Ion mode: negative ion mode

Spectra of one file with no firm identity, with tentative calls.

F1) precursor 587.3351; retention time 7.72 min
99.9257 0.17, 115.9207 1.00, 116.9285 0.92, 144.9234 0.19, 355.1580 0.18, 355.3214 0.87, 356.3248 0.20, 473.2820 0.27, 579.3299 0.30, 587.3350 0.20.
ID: The ion is C30H52O9P-. A better scan would help confirm this. Some main peaks are unassigned, so the spectrum may be mixed.

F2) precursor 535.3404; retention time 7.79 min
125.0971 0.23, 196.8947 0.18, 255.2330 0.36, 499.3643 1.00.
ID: Ion formula probably C28H52ClO7-. (p = 0.53).
Peak assignments: 499.3643: C28H51O7- (loss of HCl); 255.2330: C16H31O2-; 125.0971: C8H13O-

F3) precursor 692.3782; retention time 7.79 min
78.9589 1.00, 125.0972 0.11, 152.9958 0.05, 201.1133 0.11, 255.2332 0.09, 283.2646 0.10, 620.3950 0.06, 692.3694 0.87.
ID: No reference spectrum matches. Ranked ion formulas (unconfirmed): C33H59NO12P-, score 0.82. If right, neutral C33H60NO12P, [M-H]-. If C33H59NO12P-: peaks explained: 620.3950 C31H59NO9P-, 283.2646 C18H35O2-, 255.2332 C16H31O2-, 201.1133 C10H17O4-, 152.9958 C3H6O5P-, 125.0972 C8H13O-, 78.9589 O3P-.

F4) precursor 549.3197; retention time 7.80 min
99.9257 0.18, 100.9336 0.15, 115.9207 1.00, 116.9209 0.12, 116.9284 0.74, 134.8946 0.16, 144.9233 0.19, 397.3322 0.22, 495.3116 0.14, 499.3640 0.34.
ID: The ion is C27H50O9P-. A better scan would help confirm this. Some main peaks are unassigned, so the spectrum may be mixed.

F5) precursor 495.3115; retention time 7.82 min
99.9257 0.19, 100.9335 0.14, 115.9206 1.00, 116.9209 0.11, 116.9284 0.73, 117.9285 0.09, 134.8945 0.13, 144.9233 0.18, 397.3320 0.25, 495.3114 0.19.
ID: The ion is C31H43O5-. A better scan would help confirm this. Some main peaks are unassigned, so the spectrum may be mixed.

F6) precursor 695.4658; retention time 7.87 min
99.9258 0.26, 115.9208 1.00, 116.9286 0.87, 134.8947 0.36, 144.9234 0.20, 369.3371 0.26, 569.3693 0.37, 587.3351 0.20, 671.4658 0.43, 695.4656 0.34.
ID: The ion is C39H68O8P-. A better scan would help confirm this. Some main peaks are unassigned, so the spectrum may be mixed.

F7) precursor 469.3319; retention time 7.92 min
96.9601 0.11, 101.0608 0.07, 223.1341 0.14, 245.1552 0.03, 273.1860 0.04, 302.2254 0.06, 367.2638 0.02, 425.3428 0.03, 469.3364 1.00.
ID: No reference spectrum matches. Formula: undetermined. Losses from the precursor: CO2 to 425.3428. By mass alone: 101.0608 C5H9O2-.

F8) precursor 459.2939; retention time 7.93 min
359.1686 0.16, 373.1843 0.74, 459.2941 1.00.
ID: The ion is C28H43O3S-. Likely class: Naphthalenes. (p = 0.94).
Peak assignments: 459.2941: precursor; 373.1843: C22H29O3S- (loss of C6H14); 359.1686: C21H27O3S-

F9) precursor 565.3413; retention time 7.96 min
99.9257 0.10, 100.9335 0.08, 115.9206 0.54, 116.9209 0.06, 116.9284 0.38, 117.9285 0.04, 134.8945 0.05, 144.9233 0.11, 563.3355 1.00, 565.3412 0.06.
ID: Ion formula probably C28H52O9P-. What was isolated is the M+2 isotope of that ion.

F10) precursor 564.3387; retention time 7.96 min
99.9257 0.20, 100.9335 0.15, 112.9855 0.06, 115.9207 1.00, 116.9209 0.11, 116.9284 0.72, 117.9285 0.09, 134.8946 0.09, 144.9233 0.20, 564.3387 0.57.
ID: The ion is C28H52O9P-. What was isolated is the M+1 isotope of that ion.

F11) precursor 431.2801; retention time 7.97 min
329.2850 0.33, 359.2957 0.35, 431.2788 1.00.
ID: Ion formula probably C26H39O5-. (p = 0.67).
Peak assignments: 431.2788: precursor; 359.2957: C24H39O2- (loss of C2O3); 329.2850: C23H37O-

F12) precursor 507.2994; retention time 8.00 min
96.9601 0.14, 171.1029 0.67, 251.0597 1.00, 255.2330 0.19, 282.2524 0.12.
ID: Ion C25H47O8S-, likely [M-H]- of C25H48O8S; structure open. Likely class: Fatty Acyls. (p = 0.85).
Peak assignments: 255.2330: C16H31O2-; 251.0597: C9H15O6S-; 171.1029: C9H15O3-; 96.9601: HO4S-

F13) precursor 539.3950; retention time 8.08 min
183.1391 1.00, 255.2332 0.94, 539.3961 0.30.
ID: Ion formula probably C31H55O7-.
Peak assignments: 539.3961: precursor; 255.2332: C16H31O2-; 183.1391: C11H19O2-

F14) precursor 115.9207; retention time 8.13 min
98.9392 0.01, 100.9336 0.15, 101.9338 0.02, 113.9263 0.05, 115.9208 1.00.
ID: Likely inorganic or metal-containing ion. (p = 0.80)

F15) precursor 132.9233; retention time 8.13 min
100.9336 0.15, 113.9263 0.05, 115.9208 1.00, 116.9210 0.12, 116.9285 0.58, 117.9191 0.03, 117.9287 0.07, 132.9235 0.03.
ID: Likely inorganic or metal-containing ion. (p = 0.80)
